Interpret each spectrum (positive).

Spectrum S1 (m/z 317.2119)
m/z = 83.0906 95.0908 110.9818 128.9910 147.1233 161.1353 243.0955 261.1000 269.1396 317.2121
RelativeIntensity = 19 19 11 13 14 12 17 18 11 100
Best ion formula, uncertain: C20H29O3+. A better scan would help confirm this. Some main peaks are unassigned, so the spectrum may be mixed. Eluted at 6.7 min.

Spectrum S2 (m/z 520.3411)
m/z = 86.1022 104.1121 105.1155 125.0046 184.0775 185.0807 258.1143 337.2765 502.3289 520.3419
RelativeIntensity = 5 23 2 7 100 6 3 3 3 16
Ion C26H51NO7P+, likely [M+H]+ of C26H50NO7P; structure open. Likely class: Glycerophospholipids. Estimated probability 0.98. Eluted at 6.4 min.
Assigned peaks: 184.0775 = C12H10NO+; 520.3419 = precursor

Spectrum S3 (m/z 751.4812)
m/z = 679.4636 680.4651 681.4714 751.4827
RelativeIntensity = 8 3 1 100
Best ion formula, uncertain: C36H72NaO14+. This ion alone may not settle the call. Estimated probability 0.65. Eluted at 6.3 min.

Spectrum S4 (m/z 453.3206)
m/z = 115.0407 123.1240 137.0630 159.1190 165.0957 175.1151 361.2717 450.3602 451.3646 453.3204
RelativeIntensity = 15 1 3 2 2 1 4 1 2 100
Ion C24H46NaO6+, likely [M+Na]+ of C24H46O6; structure open. A better scan would help confirm this. Estimated probability 0.84. Eluted at 6.8 min.
Assigned peaks: 115.0407 = C5H7O3+; 159.1190 = C12H15+; 361.2717 = C21H38NaO3+ loss of C3H8O3; 453.3204 = precursor

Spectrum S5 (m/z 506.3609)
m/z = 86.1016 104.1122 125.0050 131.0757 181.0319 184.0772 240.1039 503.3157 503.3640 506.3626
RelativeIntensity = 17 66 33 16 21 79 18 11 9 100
Ion formula C26H53NO6P+; adduct and structure open. A better scan would help confirm this. Eluted at 6.9 min.

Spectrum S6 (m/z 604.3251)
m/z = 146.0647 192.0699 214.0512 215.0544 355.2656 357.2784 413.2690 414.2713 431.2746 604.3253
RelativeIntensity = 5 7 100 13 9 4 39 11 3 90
Best ion formula, uncertain: C34H47NNaO7+. Estimated probability 0.64. Eluted at 6.2 min.
Possible structures for C34H47NO7 [M+Na]+ (probability): CC(CCC(=O)O)C1CCC2C3C(O)CC4CC(OC(=O)CC5C(=O)Nc6ccccc65)CCC4(C)C3CC(O)C12C (in silico) 23%; other 77%
Assigned peaks: 214.0512 = C12H8NO3+; 604.3253 = precursor

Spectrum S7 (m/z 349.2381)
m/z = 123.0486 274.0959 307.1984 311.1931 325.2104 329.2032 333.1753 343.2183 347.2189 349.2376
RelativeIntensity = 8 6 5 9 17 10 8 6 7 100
Best ion formula, uncertain: C19H34NaO4+. This ion alone may not settle the call. Eluted at 6.5 min.

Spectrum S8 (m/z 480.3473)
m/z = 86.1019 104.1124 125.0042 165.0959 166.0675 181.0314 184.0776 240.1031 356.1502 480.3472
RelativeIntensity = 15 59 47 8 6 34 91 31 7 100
Ion C24H51NO6P+, likely [M+H]+ of C24H50NO6P; structure open. Some main peaks are unassigned, so the spectrum may be mixed. Eluted at 6.8 min.

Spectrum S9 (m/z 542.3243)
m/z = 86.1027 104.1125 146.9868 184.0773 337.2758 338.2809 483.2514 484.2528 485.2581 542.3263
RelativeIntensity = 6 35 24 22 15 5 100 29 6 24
Ion C26H50NNaO7P+, likely [M+Na]+ of C26H50NO7P; structure open. Likely class: Glycerophospholipids. Estimated probability 0.97. Eluted at 6.4 min.
Assigned peaks: 184.0773 = C12H10NO+; 483.2514 = C23H41NaO7P+ loss of C3H9N; 542.3263 = precursor

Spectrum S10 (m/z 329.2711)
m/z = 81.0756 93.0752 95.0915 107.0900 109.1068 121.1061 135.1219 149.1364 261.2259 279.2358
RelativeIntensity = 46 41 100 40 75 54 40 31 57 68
Ion C19H37O4+, likely [M+H]+ of C19H36O4; structure open. Some main peaks are unassigned, so the spectrum may be mixed. Eluted at 6.5 min.

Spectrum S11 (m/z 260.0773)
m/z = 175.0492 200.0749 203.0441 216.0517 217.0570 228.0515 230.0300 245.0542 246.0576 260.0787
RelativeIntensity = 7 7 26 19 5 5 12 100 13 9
Ion C14H14NO2S+, likely [M+H]+ of C14H13NO2S; structure open. Estimated probability 0.88. Eluted at 6.0 min.
Assigned peaks: 230.0300 = C12H8NO2S+ loss of C2H6

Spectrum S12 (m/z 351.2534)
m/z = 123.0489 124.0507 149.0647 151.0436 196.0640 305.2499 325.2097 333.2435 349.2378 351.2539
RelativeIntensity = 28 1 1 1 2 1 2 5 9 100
Ion formula C19H36NaO4+; adduct and structure open. This ion alone may not settle the call. Eluted at 6.5 min.

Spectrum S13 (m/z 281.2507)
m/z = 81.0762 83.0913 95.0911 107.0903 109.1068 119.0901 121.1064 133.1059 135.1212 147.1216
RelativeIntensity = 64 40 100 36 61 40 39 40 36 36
Ion formula C18H33O2+; adduct and structure open. Some main peaks are unassigned, so the spectrum may be mixed. Eluted at 6.7 min.

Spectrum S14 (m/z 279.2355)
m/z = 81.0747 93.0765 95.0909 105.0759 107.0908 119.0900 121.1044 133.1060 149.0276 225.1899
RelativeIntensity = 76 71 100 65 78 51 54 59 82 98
Best ion formula, uncertain: C18H31O2+. A better scan would help confirm this. Some main peaks are unassigned, so the spectrum may be mixed. Eluted at 7.0 min.

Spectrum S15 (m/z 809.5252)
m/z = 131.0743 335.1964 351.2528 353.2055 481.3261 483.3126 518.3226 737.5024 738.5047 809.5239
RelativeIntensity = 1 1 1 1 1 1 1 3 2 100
Best ion formula, uncertain: C39H78NaO15+. This ion alone may not settle the call. Eluted at 6.6 min.

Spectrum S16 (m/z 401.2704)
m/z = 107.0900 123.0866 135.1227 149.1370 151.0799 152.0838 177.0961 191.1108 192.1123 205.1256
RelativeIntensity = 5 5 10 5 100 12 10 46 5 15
Best ion formula, uncertain: C23H38NaO4+. This ion alone may not settle the call. Some main peaks are unassigned, so the spectrum may be mixed. Eluted at 7.0 min.

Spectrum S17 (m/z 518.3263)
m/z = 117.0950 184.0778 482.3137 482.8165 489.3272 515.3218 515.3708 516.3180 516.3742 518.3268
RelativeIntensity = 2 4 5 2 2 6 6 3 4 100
Best ion formula, uncertain: C26H49NO7P+. Eluted at 7.0 min.

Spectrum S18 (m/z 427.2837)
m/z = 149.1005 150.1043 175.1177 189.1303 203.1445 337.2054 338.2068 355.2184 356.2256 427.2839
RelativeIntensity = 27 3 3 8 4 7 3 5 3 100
Ion formula C25H40NaO4+; adduct and structure open. This ion alone may not settle the call. Eluted at 6.7 min.

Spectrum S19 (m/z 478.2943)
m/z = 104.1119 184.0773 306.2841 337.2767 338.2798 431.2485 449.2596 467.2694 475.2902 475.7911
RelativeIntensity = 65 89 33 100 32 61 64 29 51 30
Best ion formula, uncertain: C23H45NO7P+. Likely class: Glycerophospholipids. Estimated probability 0.66. Eluted at 6.3 min.
Assigned peaks: 184.0773 = C12H10NO+; 337.2767 = C21H37O3+

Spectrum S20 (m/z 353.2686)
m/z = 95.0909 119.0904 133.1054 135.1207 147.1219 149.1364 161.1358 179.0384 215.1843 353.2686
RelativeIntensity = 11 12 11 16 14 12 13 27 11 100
Best ion formula, uncertain: C21H37O4+. A better scan would help confirm this. Some main peaks are unassigned, so the spectrum may be mixed. Eluted at 6.3 min.

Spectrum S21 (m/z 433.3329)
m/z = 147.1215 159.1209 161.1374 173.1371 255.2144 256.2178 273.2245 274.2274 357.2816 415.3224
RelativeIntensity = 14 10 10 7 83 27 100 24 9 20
Tentatively Barbourgenin, CC1C2C(CC3C4CCC5CC(O)CCC5(C)C4CCC32C)OC12CCC(CO)CO2 or a related isomer (C27H44O4, [M+H]+). Estimated probability 0.50. Eluted at 7.0 min.
Assigned peaks: 255.2144 = C19H27+; 273.2245 = C19H29O+; 357.2816 = C24H37O2+ loss of C3H8O2; 415.3224 = C27H43O3+ loss of H2O

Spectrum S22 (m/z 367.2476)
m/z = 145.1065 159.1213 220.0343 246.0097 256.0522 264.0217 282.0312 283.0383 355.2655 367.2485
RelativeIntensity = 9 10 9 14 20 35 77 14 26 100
Best ion formula, uncertain: C21H35O5+. A better scan would help confirm this. Some main peaks are unassigned, so the spectrum may be mixed. Eluted at 5.9 min.

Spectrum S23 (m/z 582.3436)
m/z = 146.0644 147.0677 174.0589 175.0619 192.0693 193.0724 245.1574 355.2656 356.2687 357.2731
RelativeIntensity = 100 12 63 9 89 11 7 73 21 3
Ion formula C34H48NO7+; adduct and structure open. A better scan would help confirm this. Eluted at 6.2 min.

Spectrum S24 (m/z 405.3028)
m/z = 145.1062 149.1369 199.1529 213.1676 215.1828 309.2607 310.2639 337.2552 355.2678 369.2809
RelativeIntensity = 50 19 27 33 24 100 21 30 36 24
Ion formula C25H41O4+; adduct and structure open. A better scan would help confirm this. Some main peaks are unassigned, so the spectrum may be mixed. Eluted at 6.7 min.

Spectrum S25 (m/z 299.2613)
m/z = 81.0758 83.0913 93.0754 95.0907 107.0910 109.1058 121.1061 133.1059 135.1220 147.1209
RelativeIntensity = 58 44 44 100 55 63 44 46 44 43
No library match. No formula scored well. Eluted at 6.7 min.

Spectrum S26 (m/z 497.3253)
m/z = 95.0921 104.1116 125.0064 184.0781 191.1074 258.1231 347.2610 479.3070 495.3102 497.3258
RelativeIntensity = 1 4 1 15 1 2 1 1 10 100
Best ion formula, uncertain: C29H46NaO5+. A better scan would help confirm this. Eluted at 6.8 min.

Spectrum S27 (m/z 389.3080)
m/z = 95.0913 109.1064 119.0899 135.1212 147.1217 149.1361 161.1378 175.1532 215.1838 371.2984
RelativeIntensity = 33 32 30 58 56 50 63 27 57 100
Ion formula C25H41O3+; adduct and structure open. A better scan would help confirm this. Some main peaks are unassigned, so the spectrum may be mixed. Eluted at 6.9 min.

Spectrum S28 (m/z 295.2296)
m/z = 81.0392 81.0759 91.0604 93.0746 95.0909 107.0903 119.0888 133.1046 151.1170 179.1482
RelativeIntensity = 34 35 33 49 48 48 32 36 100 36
Best ion formula, uncertain: C18H31O3+. A better scan would help confirm this. Some main peaks are unassigned, so the spectrum may be mixed. Eluted at 6.8 min.

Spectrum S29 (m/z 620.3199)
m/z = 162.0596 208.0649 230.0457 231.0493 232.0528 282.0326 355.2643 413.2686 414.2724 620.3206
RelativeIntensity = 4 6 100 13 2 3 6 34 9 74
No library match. Tentative formulas, best first: C29H51NO11P+, score 0.12. Eluted at 5.9 min.

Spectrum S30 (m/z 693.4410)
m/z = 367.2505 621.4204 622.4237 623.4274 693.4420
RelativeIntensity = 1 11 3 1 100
Best ion formula, uncertain: C33H66NaO13+. This ion alone may not settle the call. Estimated probability 0.71. Eluted at 6.0 min.

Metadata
Source: Mus musculus
MS platform: impact
Preparation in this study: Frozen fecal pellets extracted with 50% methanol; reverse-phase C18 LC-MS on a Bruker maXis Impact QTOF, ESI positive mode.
This injection: latitude and longitude as deposited: 32.84 N, 117.26 W; infection phase: post; treatment: Trypanosoma cruzi infection (CL+Luc); time: day 64 post-infection; method: LC-MS C18 positive ESI, maXis Impact; health: Chagas disease (infected); extract: 50% methanol; material: feces
Keywords: Chagas, fecal, Trypanosoma cruzi
